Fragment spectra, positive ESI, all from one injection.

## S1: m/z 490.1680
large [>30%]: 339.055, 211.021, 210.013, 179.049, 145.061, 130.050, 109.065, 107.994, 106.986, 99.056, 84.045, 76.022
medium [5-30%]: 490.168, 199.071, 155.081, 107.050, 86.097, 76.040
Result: Low-mass fragments fit 145.061 C5H9N2O3+, 130.050 C5H8NO3+, 109.065 C7H9O+, 107.050 C7H7O+, 99.056 C4H7N2O+, 86.097 C5H12N+, 84.045 C4H6NO+, 76.040 C2H6NO2+. Possible markers: 86.097 (leucine or isoleucine immonium), 84.045 (glutamate or glutamine fragment). Formula candidates: C20H32N3O7S2+ 0.20. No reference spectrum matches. Collision energy 27.5.

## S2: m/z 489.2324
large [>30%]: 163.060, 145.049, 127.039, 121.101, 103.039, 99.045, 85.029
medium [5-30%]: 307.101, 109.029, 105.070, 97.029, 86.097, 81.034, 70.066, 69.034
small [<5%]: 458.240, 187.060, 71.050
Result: Tentative composition C23H37O11+. Confidence 0.83. Collision energy 27.5.
Ranked candidates for C23H36O11 [M+H]+: 0.07 CC(C)(C)Cc1ccc(OC2OC(CO)C(OC3OC(CO)C(O)C(O)C3O)C(O)C2O)cc1; 0.06 CC(C)(C)C(OC1OC(COC2OC(CO)C(O)C(O)C2O)C(O)C(O)C1O)c1ccccc1; 0.87 something else
Peaks: 187.060: C8H11O5+; 163.060: C6H11O5+; 145.049: C6H9O4+; 127.039: C6H7O3+; 121.101: C9H13+; 109.029: C6H5O2+; 105.070: C8H9+; 103.039: C4H7O3+; 99.045: C5H7O2+; 97.029: C5H5O2+; 85.029: C4H5O2+; 81.034: C5H5O+; 71.050: C4H7O+; 69.034: C4H5O+

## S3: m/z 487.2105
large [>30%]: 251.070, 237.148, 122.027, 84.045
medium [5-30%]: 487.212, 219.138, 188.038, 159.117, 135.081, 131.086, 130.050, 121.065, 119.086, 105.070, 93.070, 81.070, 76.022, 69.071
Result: Low-mass fragments fit 159.117 C12H15+, 135.081 C9H11O+, 131.086 C10H11+, 130.050 C5H8NO3+, 121.065 C8H9O+, 119.086 C9H11+, 105.070 C8H9+, 93.070 C7H9+, 84.045 C4H6NO+, 81.070 C6H9+, 69.071 C5H9+. Possible markers: 84.045 (glutamate or glutamine fragment). No confident formula. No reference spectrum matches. Collision energy 27.5.

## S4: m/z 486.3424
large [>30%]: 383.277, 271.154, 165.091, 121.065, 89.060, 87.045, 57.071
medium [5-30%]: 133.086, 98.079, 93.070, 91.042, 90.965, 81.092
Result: Tentative composition C26H48NO7+. Confidence 0.61. Collision energy 27.5.
Peaks: 165.091: C10H13O2+; 121.065: C8H9O+; 93.070: C7H9+; 87.045: C4H7O2+; 57.071: C4H9+

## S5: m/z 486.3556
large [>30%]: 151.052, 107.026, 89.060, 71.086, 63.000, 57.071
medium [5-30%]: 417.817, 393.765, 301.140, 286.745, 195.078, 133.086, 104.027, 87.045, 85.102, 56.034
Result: Low-mass fragments fit 133.086 C6H13O3+, 89.060 C4H9O2+, 87.045 C4H7O2+, 71.086 C5H11+. Possible markers: 133.086 (polyethylene glycol unit), 89.060 (polyethylene glycol unit). No confident formula. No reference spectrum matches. Collision energy 27.5.

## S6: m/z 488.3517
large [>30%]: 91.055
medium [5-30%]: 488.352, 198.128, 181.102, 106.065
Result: Formula candidates: C33H46NO2+ 0.84; C25H50N3O4S+ 0.09. If C33H46NO2+: fragment formulas: 198.128 C14H16N+, 181.102 C14H13+, 106.065 C7H8N+, 91.055 C7H7+. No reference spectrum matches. Collision energy 27.5.

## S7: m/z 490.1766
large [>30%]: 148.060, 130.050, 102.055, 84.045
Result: Low-mass fragments fit 130.050 C5H8NO3+, 102.055 C4H8NO2+, 84.045 C4H6NO+. Possible markers: 84.045 (glutamate or glutamine fragment). No confident formula. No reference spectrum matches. Collision energy 27.5.

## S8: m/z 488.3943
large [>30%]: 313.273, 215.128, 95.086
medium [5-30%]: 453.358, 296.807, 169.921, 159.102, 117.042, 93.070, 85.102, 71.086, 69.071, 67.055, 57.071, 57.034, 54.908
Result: Tentative composition C27H54NO6+. Collision energy 27.5.
Peaks: 453.358: C27H49O5+; 215.128: C11H19O4+; 159.102: C8H15O3+; 95.086: C7H11+; 93.070: C7H9+; 85.102: C6H13+; 71.086: C5H11+; 69.071: C5H9+; 67.055: C5H7+; 57.071: C4H9+; 57.034: C3H5O+

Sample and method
Organism listed for the study: Marchantia polymorpha
Instrument: Q Exactive
Title: Reference metabolome of Marchantia polymorpha, several tissues, redundant spectra removed
